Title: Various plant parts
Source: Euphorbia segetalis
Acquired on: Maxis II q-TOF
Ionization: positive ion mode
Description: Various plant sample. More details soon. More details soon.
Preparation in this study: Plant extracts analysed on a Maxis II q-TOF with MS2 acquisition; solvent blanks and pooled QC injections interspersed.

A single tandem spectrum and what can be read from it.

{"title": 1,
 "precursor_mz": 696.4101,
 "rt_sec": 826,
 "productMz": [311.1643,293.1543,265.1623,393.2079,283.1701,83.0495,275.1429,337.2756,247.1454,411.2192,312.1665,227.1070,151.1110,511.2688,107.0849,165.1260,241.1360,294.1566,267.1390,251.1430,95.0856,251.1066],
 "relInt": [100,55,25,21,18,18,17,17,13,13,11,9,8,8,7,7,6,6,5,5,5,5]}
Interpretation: Low-mass fragments fit 107.0849 C8H11+, 95.0856 C7H11+, 83.0495 C5H7O+.
